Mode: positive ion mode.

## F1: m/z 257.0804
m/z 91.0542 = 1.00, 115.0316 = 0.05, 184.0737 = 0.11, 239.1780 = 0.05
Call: C15H13O4+; most likely C15H12O4 as [M+H]+. No structure assigned. Eluted at 13.6 min.
Possible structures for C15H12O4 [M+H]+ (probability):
- Monobenzyl phthalate, O=C(O)c1ccccc1C(=O)OCc1ccccc1 0.34
- not listed 0.66
Peak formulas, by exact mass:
- 91.0542 C7H7+ (loss of C8H6O4)

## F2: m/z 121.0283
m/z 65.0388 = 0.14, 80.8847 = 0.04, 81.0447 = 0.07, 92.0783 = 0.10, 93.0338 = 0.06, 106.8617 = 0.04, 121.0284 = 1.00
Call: Ion formula C7H5O2+; adduct and structure open. Eluted at 14.3 min.

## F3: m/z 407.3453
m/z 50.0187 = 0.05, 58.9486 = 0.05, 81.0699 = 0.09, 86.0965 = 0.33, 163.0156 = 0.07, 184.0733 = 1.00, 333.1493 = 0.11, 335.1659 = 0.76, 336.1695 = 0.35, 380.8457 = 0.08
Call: By mass alone: 86.0965 C5H12N+, 81.0699 C6H9+. Eluted at 14.1 min.

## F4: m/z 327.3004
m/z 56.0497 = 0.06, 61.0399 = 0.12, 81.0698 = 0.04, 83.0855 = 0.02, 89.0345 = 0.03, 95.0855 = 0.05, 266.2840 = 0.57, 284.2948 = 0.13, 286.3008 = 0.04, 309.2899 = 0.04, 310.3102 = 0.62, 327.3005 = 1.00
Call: Best ion formula, uncertain: C19H39N2O2+. Eluted at 13.8 min.
Peak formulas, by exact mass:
- 327.3005 C19H39N2O2+ (precursor)
- 309.2899 C19H37N2O+ (loss of H2O)
- 284.2948 C18H38NO+ (loss of HNCO)
- 266.2840 C18H36N+ (loss of CH3NO2)
- 95.0855 C7H11+
- 89.0345 C2H5N2O2+
- 83.0855 C6H11+
- 81.0698 C6H9+
- 56.0497 C3H6N+

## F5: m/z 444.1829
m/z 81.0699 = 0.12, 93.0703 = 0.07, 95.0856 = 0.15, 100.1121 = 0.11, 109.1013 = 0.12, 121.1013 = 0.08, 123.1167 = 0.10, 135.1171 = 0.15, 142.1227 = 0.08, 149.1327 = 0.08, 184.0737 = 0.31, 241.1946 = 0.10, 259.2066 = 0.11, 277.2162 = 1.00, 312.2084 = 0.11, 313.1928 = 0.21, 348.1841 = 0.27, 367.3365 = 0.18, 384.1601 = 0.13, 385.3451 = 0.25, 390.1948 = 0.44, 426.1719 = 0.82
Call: Neutral losses: H2O to 426.1719. By mass alone: 149.1327 C11H17+, 142.1227 C8H16NO+, 135.1171 C10H15+, 123.1167 C9H15+, 121.1013 C9H13+, 109.1013 C8H13+, 100.1121 C6H14N+, 95.0856 C7H11+, 93.0703 C7H9+, 81.0699 C6H9+. Eluted at 14.4 min.

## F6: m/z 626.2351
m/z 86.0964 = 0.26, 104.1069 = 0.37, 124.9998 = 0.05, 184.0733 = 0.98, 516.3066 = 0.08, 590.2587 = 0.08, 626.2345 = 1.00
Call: By mass alone: 104.1069 C5H14NO+, 86.0964 C5H12N+. Possible markers: 104.1069 (choline). Eluted at 13.6 min.

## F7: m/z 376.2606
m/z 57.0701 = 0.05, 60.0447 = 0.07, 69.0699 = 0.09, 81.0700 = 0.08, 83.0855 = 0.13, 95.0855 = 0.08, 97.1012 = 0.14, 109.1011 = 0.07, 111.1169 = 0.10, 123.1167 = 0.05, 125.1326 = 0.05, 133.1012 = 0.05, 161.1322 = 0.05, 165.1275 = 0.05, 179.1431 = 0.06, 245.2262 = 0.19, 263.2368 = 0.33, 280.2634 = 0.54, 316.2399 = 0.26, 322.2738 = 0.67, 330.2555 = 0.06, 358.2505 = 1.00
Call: Best ion formula, uncertain: C20H39ClNO3+. Eluted at 14.6 min.
Peak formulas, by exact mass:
- 358.2505 C20H37ClNO2+ (loss of H2O)
- 330.2555 C19H37ClNO+ (loss of CH2O2)
- 322.2738 C20H36NO2+ (loss of H3ClO)
- 316.2399 C18H35ClNO+ (loss of C2H4O2)
- 280.2634 C18H34NO+ (loss of C2H5ClO2)
- 263.2368 C18H31O+ (loss of C2H8ClNO2)
- 245.2262 C18H29+ (loss of C2H10ClNO3)
- 179.1431 C12H19O+ (loss of C8H20ClNO2)
- 165.1275 C11H17O+
- 161.1322 C12H17+
- 133.1012 C10H13+
- 125.1326 C9H17+
- 123.1167 C9H15+
- 111.1169 C8H15+
- 109.1011 C8H13+
- 97.1012 C7H13+
- 95.0855 C7H11+
- 83.0855 C6H11+
- 81.0700 C6H9+
- 69.0699 C5H9+
- 60.0447 C2H6NO+
- 57.0701 C4H9+

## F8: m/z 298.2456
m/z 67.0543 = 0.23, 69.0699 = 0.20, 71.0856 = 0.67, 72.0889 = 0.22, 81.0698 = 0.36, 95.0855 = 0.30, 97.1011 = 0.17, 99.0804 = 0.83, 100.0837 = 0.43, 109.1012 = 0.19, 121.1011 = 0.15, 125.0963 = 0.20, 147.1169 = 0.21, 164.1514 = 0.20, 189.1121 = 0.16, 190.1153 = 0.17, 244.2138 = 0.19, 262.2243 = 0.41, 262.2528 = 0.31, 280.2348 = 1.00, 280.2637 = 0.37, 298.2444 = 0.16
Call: Ion formula C18H33O3+; adduct and structure open. The selected precursor is its M+1 isotope peak. Eluted at 13.5 min.

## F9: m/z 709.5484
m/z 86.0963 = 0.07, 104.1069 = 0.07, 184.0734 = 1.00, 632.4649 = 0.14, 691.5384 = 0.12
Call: A weak lead: PC 29:0, C37H74NO8P, [M+NH4]+. Eluted at 13.8 min.
Peak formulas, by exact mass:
- 691.5384 C37H76N2O7P+ (loss of H2O)
- 632.4649 C34H67NO7P+ (loss of C3H11NO)
- 184.0734 C5H15NO4P+
- 104.1069 C5H14NO+
- 86.0963 C5H12N+

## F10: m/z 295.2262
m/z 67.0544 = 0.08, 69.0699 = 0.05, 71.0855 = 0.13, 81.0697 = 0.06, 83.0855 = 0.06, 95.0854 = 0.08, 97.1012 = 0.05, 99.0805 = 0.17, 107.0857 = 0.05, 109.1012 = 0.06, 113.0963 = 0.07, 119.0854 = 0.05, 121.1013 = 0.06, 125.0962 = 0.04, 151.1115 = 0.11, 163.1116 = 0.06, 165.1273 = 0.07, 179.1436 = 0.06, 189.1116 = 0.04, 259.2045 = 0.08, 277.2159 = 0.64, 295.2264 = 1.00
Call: C18H31O3+; most likely C18H30O3 as [M+H]+. No structure assigned. Likely class: Fatty Acyls. Eluted at 14.3 min.
Peak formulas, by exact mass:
- 295.2264 C18H31O3+ (precursor)
- 277.2159 C18H29O2+ (loss of H2O)
- 259.2045 C18H27O+ (loss of 2 H2O)
- 179.1436 C12H19O+ (loss of C6H12O2)
- 165.1273 C11H17O+ (loss of C7H14O2)
- 163.1116 C11H15O+ (loss of C7H16O2)
- 151.1115 C10H15O+ (loss of C8H16O2)
- 125.0962 C8H13O+ (loss of C10H18O2)
- 121.1013 C9H13+ (loss of C9H18O3)
- 119.0854 C9H11+ (loss of C9H20O3)
- 113.0963 C7H13O+ (loss of C11H18O2)
- 109.1012 C8H13+ (loss of C10H18O3)
- 107.0857 C8H11+ (loss of C10H20O3)
- 99.0805 C6H11O+ (loss of C12H20O2)
- 97.1012 C7H13+ (loss of C11H18O3)
- 95.0854 C7H11+
- 83.0855 C6H11+
- 81.0697 C6H9+
- 71.0855 C5H11+
- 69.0699 C5H9+
- 67.0544 C5H7+

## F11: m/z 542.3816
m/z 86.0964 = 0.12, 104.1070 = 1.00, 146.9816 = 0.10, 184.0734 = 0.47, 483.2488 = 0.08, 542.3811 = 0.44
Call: C26H57NO8P+; most likely C26H56NO8P as [M+H]+. No structure assigned. Likely class: Glycerophospholipids. Eluted at 13.5 min.
Peak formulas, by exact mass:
- 542.3811 C26H57NO8P+ (precursor)
- 184.0734 C5H15NO4P+
- 104.1070 C5H14NO+
- 86.0964 C5H12N+

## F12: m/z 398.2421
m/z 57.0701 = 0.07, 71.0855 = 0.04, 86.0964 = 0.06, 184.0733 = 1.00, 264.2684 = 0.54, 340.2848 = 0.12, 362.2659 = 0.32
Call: Neutral losses: HCl to 362.2659. By mass alone: 86.0964 C5H12N+, 57.0701 C4H9+. Eluted at 14.6 min.

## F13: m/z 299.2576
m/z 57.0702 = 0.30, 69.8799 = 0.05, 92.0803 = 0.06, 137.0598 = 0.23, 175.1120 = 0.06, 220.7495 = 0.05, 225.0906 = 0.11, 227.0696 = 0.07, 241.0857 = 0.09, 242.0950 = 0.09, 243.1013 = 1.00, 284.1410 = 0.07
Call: Best ion formula, uncertain: C18H35O3+. Another ion of the same compound would help confirm this. Eluted at 14.3 min.

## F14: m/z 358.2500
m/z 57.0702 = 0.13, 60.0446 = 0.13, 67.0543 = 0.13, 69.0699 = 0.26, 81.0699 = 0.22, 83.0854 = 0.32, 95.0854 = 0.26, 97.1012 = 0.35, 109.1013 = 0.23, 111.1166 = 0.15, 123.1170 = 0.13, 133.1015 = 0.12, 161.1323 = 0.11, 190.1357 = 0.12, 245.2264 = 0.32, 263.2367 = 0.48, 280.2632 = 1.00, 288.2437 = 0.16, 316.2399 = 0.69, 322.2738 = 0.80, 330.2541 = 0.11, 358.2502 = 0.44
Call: Neutral losses: HCl to 322.2738, C2H2O to 316.2399. By mass alone: 161.1323 C12H17+, 133.1015 C10H13+, 123.1170 C9H15+, 111.1166 C8H15+, 109.1013 C8H13+, 97.1012 C7H13+, 95.0854 C7H11+, 83.0854 C6H11+, 81.0699 C6H9+, 69.0699 C5H9+, 67.0543 C5H7+, 60.0446 C2H6NO+, 57.0702 C4H9+. Eluted at 14.6 min.

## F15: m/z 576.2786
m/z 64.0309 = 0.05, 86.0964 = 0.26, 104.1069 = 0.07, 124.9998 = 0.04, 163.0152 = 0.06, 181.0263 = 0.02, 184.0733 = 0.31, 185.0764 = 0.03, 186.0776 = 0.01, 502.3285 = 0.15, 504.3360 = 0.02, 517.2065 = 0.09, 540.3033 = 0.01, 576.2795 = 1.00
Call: Neutral losses: C3H9N to 517.2065. By mass alone: 104.1069 C5H14NO+, 86.0964 C5H12N+. Possible markers: 104.1069 (choline). Eluted at 13.8 min.

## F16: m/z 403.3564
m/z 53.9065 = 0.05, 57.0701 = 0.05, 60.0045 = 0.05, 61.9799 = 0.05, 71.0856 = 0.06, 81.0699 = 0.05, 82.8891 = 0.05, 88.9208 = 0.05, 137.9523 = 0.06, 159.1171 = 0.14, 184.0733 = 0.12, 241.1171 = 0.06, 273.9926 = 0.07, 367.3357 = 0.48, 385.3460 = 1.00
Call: C27H47O2+; most likely C27H46O2 as [M+H]+. No structure assigned. Likely class: Steroids and steroid derivatives. Eluted at 14.4 min.
Possible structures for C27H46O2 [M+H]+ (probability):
- CC(C)CCCC(C)C1CCC2C3CC4OC45CC(O)CCC5(C)C3CCC12C 0.30
- 4beta-hydroxy-cholesterol (LMST01010014), CC(C)CCCC(C)C1CCC2C3CC=C4C(O)C(O)CCC4(C)C3CCC12C 0.10
- 5Alpha-Cholestan-3Beta-Ol-6-One, CC(C)CCCC(C)C1CCC2C3CC(=O)C4CC(O)CCC4(C)C3CCC12C 0.10
- astropectenol D, CC(C)CCCC(C)C1CCC2C3=CCC4CC(O)CCC4(C)C3(O)CCC21C 0.09
- 20S-Hydroxycholesterol, CC(C)CCCC(C)(O)C1CCC2C3CC=C4CC(O)CCC4(C)C3CCC21C 0.05
- not listed 0.36
Peak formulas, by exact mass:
- 385.3460 C27H45O+ (loss of H2O)
- 367.3357 C27H43+ (loss of 2 H2O)
- 159.1171 C12H15+
- 81.0699 C6H9+
- 71.0856 C5H11+
- 57.0701 C4H9+

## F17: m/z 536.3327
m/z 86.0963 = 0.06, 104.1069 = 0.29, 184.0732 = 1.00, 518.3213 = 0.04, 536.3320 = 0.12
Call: A weak lead: LPC 18:2;O, C26H50NO8P, [M+H]+. Eluted at 13.8 min.
Peak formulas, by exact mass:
- 536.3320 C26H51NO8P+ (precursor)
- 184.0732 C5H15NO4P+
- 104.1069 C5H14NO+
- 86.0963 C5H12N+

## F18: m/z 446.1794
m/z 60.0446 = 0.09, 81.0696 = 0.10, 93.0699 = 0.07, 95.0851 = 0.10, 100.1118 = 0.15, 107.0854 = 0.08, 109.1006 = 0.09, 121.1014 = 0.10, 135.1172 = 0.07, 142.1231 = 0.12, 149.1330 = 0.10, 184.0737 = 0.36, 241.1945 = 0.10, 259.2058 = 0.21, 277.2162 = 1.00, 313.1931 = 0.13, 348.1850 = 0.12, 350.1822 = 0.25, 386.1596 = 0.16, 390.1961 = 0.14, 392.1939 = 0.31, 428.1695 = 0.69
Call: Neutral losses: H2O to 428.1695, C2H4O2 to 386.1596. By mass alone: 149.1330 C11H17+, 142.1231 C8H16NO+, 135.1172 C10H15+, 121.1014 C9H13+, 109.1006 C8H13+, 107.0854 C8H11+, 100.1118 C6H14N+, 95.0851 C7H11+, 93.0699 C7H9+, 81.0696 C6H9+, 60.0446 C2H6NO+. Eluted at 14.4 min.

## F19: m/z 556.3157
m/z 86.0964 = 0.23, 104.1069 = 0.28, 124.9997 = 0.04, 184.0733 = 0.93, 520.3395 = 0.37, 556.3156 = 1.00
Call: Neutral losses: HCl to 520.3395. By mass alone: 104.1069 C5H14NO+, 86.0964 C5H12N+. Possible markers: 104.1069 (choline). Eluted at 13.6 min.

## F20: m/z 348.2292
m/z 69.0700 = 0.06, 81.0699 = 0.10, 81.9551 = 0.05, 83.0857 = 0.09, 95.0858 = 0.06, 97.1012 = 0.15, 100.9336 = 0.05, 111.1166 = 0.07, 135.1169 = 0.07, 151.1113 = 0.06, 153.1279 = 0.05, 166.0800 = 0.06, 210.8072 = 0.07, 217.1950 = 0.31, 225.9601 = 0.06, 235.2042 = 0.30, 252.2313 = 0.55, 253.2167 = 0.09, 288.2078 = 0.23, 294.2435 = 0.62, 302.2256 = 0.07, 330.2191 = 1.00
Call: Formula candidates: C18H35ClNO3+ (84% of fragment height). Neutral losses: H2O to 330.2191, C2H4O2 to 288.2078. By mass alone: 153.1279 C10H17O+, 135.1169 C10H15+, 111.1166 C8H15+, 97.1012 C7H13+, 95.0858 C7H11+, 83.0857 C6H11+, 81.0699 C6H9+, 69.0700 C5H9+. Eluted at 14.2 min.

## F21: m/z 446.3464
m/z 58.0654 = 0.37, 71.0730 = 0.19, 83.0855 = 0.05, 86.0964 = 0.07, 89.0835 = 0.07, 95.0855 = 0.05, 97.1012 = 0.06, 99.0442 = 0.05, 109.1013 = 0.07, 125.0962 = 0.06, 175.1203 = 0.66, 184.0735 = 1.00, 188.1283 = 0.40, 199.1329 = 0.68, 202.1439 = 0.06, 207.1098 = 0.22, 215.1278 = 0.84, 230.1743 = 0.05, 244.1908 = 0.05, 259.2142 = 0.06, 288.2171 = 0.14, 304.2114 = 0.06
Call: By mass alone: 125.0962 C8H13O+, 109.1013 C8H13+, 97.1012 C7H13+, 95.0855 C7H11+, 86.0964 C5H12N+, 58.0654 C3H8N+. Eluted at 13.7 min.

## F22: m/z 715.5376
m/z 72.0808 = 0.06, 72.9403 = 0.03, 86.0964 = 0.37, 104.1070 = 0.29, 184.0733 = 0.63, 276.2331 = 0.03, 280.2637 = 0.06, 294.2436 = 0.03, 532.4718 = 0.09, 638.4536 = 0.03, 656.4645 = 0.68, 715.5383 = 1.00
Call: A weak lead: SM 34:3;O3, C39H75N2O7P, [M+H]+. Eluted at 14.0 min.
Peak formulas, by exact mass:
- 715.5383 C39H76N2O7P+ (precursor)
- 656.4645 C36H67NO7P+ (loss of C3H9N)
- 638.4536 C36H65NO6P+ (loss of C3H11NO)
- 532.4718 C34H62NO3+ (loss of C5H14NO4P)
- 294.2436 C18H32NO2+
- 280.2637 C18H34NO+
- 276.2331 C18H30NO+
- 184.0733 C5H15NO4P+
- 104.1070 C5H14NO+
- 86.0964 C5H12N+
- 72.0808 C4H10N+

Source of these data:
Organism or sample type: Homo sapiens
Material: serum (reference material SRM 971)
Method: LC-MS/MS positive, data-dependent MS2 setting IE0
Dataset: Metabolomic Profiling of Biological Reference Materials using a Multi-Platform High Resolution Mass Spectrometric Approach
